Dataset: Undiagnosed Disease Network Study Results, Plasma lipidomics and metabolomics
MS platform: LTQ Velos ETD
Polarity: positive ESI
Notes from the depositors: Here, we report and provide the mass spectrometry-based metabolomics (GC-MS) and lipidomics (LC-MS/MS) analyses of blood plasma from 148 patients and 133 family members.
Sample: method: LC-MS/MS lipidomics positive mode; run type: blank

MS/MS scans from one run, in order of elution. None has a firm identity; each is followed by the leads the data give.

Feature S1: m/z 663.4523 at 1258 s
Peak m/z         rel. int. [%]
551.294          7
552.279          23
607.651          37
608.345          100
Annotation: Composition C42H64O4P+; not identified further. This scan alone may not settle the call. Some main peaks are unassigned, so the spectrum may be mixed.

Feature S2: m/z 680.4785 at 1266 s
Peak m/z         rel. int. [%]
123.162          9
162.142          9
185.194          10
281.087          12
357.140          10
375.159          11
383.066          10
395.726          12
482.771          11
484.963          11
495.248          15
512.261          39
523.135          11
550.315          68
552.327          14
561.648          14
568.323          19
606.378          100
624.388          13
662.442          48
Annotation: Tentative composition C42H67NO4P+. Another ion of the same compound would help confirm this.

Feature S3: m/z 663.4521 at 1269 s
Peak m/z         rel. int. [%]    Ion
439.203          8                C26H32O4P+
440.207          12
495.266          39               C30H40O4P+
496.269          100
551.329          19               C34H48O4P+
552.332          85               C34H49O4P+•
608.395          28               C38H57O4P+•
Annotation: [M+H]+ of C42H63O4P, probably Tris(2,4-di-tert-butylphenyl)phosphate, CC(C)(C)c1ccc(OP(=O)(Oc2ccc(C(C)(C)C)cc2C(C)(C)C)Oc2ccc(C(C)(C)C)cc2C(C)(C)C)c(C(C)(C)C)c1. Class: Organic phosphoric acids and derivatives.
Structure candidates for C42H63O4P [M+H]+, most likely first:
- Tris(2,4-di-tert-butylphenyl)phosphate, CC(C)(C)c1ccc(OP(=O)(Oc2ccc(C(C)(C)C)cc2C(C)(C)C)Oc2ccc(C(C)(C)C)cc2C(C)(C)C)c(C(C)(C)C)c1, p=82%
- other, p=18%

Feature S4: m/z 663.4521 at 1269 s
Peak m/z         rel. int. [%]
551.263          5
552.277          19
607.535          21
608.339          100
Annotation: Composition C42H64O4P+; not identified further. This scan alone may not settle the call. Some main peaks are unassigned, so the spectrum may be mixed.

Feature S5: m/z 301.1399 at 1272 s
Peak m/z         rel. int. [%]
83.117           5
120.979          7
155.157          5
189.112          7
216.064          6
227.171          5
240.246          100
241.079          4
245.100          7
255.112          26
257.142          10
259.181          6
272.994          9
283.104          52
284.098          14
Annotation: Composition C16H22NaO4+; not identified further. Another ion of the same compound would help confirm this.

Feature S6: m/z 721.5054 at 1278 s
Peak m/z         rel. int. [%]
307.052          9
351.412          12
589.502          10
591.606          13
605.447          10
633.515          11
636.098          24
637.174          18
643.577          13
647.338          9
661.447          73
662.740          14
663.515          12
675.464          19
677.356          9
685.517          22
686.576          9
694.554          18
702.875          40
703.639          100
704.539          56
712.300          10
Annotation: Tentative composition C38H73O12+. This scan alone may not settle the call.

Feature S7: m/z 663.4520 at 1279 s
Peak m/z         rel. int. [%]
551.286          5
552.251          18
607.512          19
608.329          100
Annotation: Composition C42H64O4P+; not identified further. This scan alone may not settle the call. Some main peaks are unassigned, so the spectrum may be mixed.

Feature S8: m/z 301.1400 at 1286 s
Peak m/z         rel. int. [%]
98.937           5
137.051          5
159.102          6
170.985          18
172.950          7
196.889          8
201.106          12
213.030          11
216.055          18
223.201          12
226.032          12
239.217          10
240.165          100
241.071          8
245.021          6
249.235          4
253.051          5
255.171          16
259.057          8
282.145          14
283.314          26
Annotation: Composition C16H22NaO4+; not identified further. Another ion of the same compound would help confirm this.

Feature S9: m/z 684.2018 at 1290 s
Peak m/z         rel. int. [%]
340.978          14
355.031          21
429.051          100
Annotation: Reads as siloxane background ion. This scan alone may not settle the call.

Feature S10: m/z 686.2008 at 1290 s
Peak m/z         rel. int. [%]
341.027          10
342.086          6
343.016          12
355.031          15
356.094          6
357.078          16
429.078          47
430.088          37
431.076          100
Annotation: Reads as siloxane background ion. This scan alone may not settle the call.

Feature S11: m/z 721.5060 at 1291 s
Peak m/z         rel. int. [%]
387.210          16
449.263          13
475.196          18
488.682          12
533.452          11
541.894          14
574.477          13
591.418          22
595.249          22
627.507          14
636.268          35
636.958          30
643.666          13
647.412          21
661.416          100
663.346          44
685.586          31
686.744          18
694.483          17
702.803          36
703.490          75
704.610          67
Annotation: Tentative composition C38H73O12+. This scan alone may not settle the call.

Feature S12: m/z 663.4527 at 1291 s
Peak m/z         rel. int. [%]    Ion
395.264          4
439.203          7                C26H32O4P+
440.207          11
495.266          40               C30H40O4P+
496.269          100
551.328          20               C34H48O4P+
552.332          88               C34H49O4P+•
608.395          29               C38H57O4P+•
647.547          4
Annotation: [M+H]+ of C42H63O4P, probably Tris(2,4-di-tert-butylphenyl)phosphate, CC(C)(C)c1ccc(OP(=O)(Oc2ccc(C(C)(C)C)cc2C(C)(C)C)Oc2ccc(C(C)(C)C)cc2C(C)(C)C)c(C(C)(C)C)c1.
Structure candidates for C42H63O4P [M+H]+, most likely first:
- Tris(2,4-di-tert-butylphenyl)phosphate, CC(C)(C)c1ccc(OP(=O)(Oc2ccc(C(C)(C)C)cc2C(C)(C)C)Oc2ccc(C(C)(C)C)cc2C(C)(C)C)c(C(C)(C)C)c1, p=81%
- other, p=19%

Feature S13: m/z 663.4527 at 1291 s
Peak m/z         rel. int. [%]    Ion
551.354          5
552.348          20
607.585          21
608.396          100              C38H57O4P+•
629.528          6
Annotation: [M+H]+ of C42H63O4P, probably Tris(2,4-di-tert-butylphenyl)phosphate, CC(C)(C)c1ccc(OP(=O)(Oc2ccc(C(C)(C)C)cc2C(C)(C)C)Oc2ccc(C(C)(C)C)cc2C(C)(C)C)c(C(C)(C)C)c1. This scan alone may not settle the call.
Structure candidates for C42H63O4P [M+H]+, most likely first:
- Tris(2,4-di-tert-butylphenyl)phosphate, CC(C)(C)c1ccc(OP(=O)(Oc2ccc(C(C)(C)C)cc2C(C)(C)C)Oc2ccc(C(C)(C)C)cc2C(C)(C)C)c(C(C)(C)C)c1, p=77%
- other, p=23%

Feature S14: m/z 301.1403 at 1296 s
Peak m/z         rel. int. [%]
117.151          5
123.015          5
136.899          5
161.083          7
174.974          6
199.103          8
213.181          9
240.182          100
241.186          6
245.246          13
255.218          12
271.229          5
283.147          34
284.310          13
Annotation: Composition C16H22NaO4+; not identified further. Another ion of the same compound would help confirm this.

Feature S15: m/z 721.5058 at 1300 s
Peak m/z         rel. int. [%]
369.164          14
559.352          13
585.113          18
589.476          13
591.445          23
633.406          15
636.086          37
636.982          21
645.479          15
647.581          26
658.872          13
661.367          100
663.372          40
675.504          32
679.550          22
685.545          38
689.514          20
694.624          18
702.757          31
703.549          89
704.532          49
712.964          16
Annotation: Tentative composition C38H73O12+. This scan alone may not settle the call.

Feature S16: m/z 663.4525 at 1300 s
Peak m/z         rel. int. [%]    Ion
395.265          4
439.203          7                C26H32O4P+
440.207          12
495.266          41               C30H40O4P+
496.269          100
551.329          21               C34H48O4P+
552.333          87               C34H49O4P+•
608.395          30               C38H57O4P+•
647.547          5
Annotation: [M+H]+ of C42H63O4P, probably Tris(2,4-di-tert-butylphenyl)phosphate, CC(C)(C)c1ccc(OP(=O)(Oc2ccc(C(C)(C)C)cc2C(C)(C)C)Oc2ccc(C(C)(C)C)cc2C(C)(C)C)c(C(C)(C)C)c1.
Structure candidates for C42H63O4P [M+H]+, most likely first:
- Tris(2,4-di-tert-butylphenyl)phosphate, CC(C)(C)c1ccc(OP(=O)(Oc2ccc(C(C)(C)C)cc2C(C)(C)C)Oc2ccc(C(C)(C)C)cc2C(C)(C)C)c(C(C)(C)C)c1, p=81%
- other, p=19%

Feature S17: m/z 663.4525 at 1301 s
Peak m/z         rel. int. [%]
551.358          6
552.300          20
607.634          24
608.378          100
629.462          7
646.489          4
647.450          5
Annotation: Composition C42H64O4P+; not identified further. This scan alone may not settle the call. Some main peaks are unassigned, so the spectrum may be mixed.

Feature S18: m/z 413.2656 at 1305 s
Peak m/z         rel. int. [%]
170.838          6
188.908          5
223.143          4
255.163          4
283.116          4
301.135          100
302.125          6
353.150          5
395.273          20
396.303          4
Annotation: Tentative composition C24H38NaO4+.

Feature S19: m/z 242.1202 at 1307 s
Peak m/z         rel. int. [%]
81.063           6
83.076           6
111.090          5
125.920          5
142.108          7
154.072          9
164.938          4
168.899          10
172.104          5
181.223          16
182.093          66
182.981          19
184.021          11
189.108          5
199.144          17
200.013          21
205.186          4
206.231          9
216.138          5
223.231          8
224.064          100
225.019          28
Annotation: Tentative composition C12H20NO2S+. This scan alone may not settle the call. Some main peaks are unassigned, so the spectrum may be mixed.

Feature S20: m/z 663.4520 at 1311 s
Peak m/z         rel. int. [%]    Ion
395.265          5
439.203          7                C26H32O4P+
440.207          11
495.266          40               C30H40O4P+
496.269          100
551.328          20               C34H48O4P+
552.332          88               C34H49O4P+•
608.395          29               C38H57O4P+•
647.547          6
Annotation: [M+H]+ of C42H63O4P, probably Tris(2,4-di-tert-butylphenyl)phosphate, CC(C)(C)c1ccc(OP(=O)(Oc2ccc(C(C)(C)C)cc2C(C)(C)C)Oc2ccc(C(C)(C)C)cc2C(C)(C)C)c(C(C)(C)C)c1.
Structure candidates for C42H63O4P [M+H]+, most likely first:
- Tris(2,4-di-tert-butylphenyl)phosphate, CC(C)(C)c1ccc(OP(=O)(Oc2ccc(C(C)(C)C)cc2C(C)(C)C)Oc2ccc(C(C)(C)C)cc2C(C)(C)C)c(C(C)(C)C)c1, p=81%
- other, p=19%

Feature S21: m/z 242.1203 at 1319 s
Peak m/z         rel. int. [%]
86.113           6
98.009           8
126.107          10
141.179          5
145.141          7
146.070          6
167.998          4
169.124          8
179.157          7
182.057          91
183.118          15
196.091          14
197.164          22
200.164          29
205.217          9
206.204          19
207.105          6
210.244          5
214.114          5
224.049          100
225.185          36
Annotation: Tentative composition C12H20NO2S+. This scan alone may not settle the call. Some main peaks are unassigned, so the spectrum may be mixed.

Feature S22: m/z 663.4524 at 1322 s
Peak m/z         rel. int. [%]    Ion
395.264          6
439.203          6                C26H32O4P+
440.207          11
495.266          38               C30H40O4P+
496.269          100
551.328          20               C34H48O4P+
552.332          88               C34H49O4P+•
608.395          32               C38H57O4P+•
647.547          7
Annotation: [M+H]+ of C42H63O4P, probably Tris(2,4-di-tert-butylphenyl)phosphate, CC(C)(C)c1ccc(OP(=O)(Oc2ccc(C(C)(C)C)cc2C(C)(C)C)Oc2ccc(C(C)(C)C)cc2C(C)(C)C)c(C(C)(C)C)c1. Class: Organic phosphoric acids and derivatives.
Structure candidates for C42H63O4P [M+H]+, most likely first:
- Tris(2,4-di-tert-butylphenyl)phosphate, CC(C)(C)c1ccc(OP(=O)(Oc2ccc(C(C)(C)C)cc2C(C)(C)C)Oc2ccc(C(C)(C)C)cc2C(C)(C)C)c(C(C)(C)C)c1, p=81%
- other, p=19%
